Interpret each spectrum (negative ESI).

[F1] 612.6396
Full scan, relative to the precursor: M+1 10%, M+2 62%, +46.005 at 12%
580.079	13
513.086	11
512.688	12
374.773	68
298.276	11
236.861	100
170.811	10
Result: Likely inorganic or metal-containing ion. RT = 16.1 min Collision energy 35.

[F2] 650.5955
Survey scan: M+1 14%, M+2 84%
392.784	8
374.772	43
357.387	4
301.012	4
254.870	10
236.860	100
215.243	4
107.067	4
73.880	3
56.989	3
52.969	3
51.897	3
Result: Likely inorganic or metal-containing ion. RT = 16.1 min Collision energy 35.

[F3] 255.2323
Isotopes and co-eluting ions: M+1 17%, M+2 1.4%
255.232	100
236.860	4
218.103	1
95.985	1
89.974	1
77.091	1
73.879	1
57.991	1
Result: Best ion formula, uncertain: C16H31O2-. RT = 16.2 min Collision energy 35.

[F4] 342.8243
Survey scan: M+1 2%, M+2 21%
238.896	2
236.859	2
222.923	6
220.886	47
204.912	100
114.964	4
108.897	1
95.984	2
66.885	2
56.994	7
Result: Likely inorganic or metal-containing ion. RT = 16.2 min Collision energy 35.

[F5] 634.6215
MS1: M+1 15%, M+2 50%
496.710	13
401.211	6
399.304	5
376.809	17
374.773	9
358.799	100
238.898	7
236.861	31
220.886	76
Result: Likely inorganic or metal-containing ion. RT = 16.0 min Collision energy 35.

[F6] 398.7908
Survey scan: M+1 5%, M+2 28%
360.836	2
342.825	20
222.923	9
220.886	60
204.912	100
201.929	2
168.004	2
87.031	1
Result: Likely inorganic or metal-containing ion. RT = 16.2 min Collision energy 35.

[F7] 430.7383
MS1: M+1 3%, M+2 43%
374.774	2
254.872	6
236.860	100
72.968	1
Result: Likely inorganic or metal-containing ion. RT = 16.1 min Collision energy 35.

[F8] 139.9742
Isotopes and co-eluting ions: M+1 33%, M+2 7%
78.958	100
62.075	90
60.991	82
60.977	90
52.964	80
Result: Likely inorganic or metal-containing ion. RT = 16.3 min Collision energy 35.

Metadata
Sample origin: Mus musculus
Acquired on: Thermo Q Exactive Orbitrap
Method: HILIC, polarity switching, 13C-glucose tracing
Material: placenta
Genotype: wild type
Sample: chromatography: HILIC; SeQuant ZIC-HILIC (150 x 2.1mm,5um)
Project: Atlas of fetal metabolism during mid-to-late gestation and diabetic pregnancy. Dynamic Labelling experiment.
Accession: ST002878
